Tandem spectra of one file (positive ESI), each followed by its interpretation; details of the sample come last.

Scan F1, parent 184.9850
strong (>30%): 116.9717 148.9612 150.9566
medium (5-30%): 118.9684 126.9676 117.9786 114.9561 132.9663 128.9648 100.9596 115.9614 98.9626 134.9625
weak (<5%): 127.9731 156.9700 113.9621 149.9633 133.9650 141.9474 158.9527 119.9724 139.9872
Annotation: Likely inorganic or metal-containing ion. Estimated probability 0.80. Eluted at 743 s.

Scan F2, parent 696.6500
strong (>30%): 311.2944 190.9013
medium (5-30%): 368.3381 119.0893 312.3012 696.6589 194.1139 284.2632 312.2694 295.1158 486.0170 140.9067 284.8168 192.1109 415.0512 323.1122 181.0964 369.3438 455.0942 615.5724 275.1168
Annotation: Ion formula probably C43H86NO5+. Eluted at 537 s.

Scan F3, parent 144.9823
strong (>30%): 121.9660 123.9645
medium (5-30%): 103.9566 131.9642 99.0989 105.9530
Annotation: Likely inorganic or metal-containing ion. Estimated probability 0.80. Eluted at 734 s.

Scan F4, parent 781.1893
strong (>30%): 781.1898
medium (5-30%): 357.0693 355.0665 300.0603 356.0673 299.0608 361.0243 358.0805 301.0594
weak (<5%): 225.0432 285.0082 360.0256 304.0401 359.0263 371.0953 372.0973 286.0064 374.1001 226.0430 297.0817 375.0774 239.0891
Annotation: Likely siloxane background ion. A better scan would help confirm this. Estimated probability 0.93. Eluted at 541 s.

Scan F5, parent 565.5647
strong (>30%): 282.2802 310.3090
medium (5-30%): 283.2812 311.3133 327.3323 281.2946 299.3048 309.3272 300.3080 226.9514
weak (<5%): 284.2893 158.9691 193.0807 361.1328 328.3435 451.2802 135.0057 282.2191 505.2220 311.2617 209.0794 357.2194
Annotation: Composition C36H73N2O2+; not identified further. A better scan would help confirm this. Eluted at 691 s.

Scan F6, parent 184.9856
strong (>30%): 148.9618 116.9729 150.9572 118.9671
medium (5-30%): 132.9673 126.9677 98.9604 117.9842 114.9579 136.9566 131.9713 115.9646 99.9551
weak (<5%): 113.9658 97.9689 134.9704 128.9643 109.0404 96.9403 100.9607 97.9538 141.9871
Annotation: Likely inorganic or metal-containing ion. Estimated probability 0.80. Eluted at 745 s.

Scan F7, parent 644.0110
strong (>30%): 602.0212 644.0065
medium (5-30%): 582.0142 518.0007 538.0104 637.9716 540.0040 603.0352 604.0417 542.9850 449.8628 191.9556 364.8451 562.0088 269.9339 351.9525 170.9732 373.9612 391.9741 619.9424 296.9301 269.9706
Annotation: Likely inorganic or metal-containing ion. Estimated probability 0.65. Eluted at 96 s.

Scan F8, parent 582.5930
strong (>30%): 282.2787 [C18H36NO+] 299.3048 [C18H39N2O+]
medium (5-30%): 281.2933 283.2786 300.3047
weak (<5%): 537.5356 [C34H69N2O2+ (C2H7N lost)] 538.5514 284.2889 282.2197 538.4987 239.1258 343.0765 254.2388 310.3165 356.9814 140.9644 177.0932 189.0110 191.0692
Annotation: Likely N-[2-(hexadecanoylamino)ethyl]octadecanamide, CCCCCCCCCCCCCCCCCC(=O)NCCNC(=O)CCCCCCCCCCCCCCC or a close isomer (C36H72N2O2, [M+NH4]+). Estimated probability 0.70. Eluted at 626 s.
Possible structures for C36H72N2O2 [M+NH4]+ (probability): N-[2-(hexadecanoylamino)ethyl]octadecanamide, CCCCCCCCCCCCCCCCCC(=O)NCCNC(=O)CCCCCCCCCCCCCCC (70%); not listed (30%)

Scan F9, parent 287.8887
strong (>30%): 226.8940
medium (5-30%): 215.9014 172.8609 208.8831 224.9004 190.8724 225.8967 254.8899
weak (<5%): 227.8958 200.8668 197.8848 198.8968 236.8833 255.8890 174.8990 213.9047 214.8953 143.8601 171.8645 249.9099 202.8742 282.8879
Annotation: Likely inorganic or metal-containing ion. Estimated probability 0.80. Eluted at 760 s.

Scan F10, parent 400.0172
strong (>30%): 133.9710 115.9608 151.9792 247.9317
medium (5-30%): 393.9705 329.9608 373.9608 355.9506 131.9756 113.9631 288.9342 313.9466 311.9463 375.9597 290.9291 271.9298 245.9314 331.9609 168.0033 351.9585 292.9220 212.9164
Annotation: Likely inorganic or metal-containing ion. Estimated probability 0.80. Eluted at 779 s.

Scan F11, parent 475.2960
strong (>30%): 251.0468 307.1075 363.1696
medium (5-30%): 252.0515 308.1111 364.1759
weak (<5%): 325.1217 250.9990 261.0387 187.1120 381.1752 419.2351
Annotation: Composition C28H44O4P+; not identified further. A better scan would help confirm this. Eluted at 428 s.

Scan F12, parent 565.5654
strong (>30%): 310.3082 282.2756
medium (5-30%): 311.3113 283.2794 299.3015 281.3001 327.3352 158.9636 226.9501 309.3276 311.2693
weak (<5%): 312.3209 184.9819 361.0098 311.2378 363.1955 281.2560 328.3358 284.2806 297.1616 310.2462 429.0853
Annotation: Composition C36H73N2O2+; not identified further. A better scan would help confirm this. Much of the strong signal is not assigned to this ion. Eluted at 690 s.

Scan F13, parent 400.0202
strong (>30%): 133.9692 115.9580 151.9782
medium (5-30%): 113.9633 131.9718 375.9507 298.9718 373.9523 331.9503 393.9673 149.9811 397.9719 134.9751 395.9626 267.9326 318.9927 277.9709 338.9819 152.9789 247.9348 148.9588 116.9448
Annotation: Likely inorganic or metal-containing ion. Estimated probability 0.80. Eluted at 782 s.

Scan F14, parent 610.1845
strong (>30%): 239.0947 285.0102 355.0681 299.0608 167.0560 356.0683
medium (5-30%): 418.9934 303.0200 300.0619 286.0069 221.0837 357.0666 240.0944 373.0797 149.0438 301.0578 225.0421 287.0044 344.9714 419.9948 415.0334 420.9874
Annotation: Likely siloxane background ion. Estimated probability 0.95. Eluted at 606 s.

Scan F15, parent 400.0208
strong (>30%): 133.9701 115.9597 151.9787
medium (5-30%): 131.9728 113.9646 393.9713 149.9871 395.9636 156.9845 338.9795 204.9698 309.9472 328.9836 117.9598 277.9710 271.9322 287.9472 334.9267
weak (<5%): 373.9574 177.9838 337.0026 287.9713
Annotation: Likely inorganic or metal-containing ion. Estimated probability 0.80. Eluted at 777 s.

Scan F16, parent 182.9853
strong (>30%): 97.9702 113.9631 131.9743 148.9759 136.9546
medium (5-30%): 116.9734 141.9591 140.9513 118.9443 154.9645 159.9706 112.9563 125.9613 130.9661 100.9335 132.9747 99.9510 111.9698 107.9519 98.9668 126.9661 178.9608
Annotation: Likely inorganic or metal-containing ion. Estimated probability 0.80. Eluted at 760 s.

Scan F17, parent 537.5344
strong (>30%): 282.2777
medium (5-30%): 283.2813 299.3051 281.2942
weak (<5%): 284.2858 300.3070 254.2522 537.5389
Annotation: Composition C34H69N2O2+; not identified further. A better scan would help confirm this. Eluted at 627 s.

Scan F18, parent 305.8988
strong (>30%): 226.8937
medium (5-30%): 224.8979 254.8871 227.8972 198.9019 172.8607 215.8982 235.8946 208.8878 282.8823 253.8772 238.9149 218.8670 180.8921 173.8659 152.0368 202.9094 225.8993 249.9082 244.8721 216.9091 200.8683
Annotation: Likely inorganic or metal-containing ion. Estimated probability 0.65. Eluted at 758 s.

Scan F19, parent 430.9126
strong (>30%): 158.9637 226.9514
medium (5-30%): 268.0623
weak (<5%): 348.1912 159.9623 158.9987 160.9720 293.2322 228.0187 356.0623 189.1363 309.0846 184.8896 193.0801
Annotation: Likely salt cluster ion: C6O6F9Na4+. Estimated probability 0.95. Eluted at 733 s.

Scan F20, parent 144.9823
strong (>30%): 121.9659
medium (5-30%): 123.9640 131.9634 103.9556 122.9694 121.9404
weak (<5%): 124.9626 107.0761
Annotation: Likely inorganic or metal-containing ion. Estimated probability 0.80. Eluted at 731 s.

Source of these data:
Mass spectrometer: Q Exactive
Study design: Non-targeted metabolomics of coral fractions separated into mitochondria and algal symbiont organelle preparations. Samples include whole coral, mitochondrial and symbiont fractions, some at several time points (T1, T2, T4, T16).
Run type: blank
Project: Coral Organelles
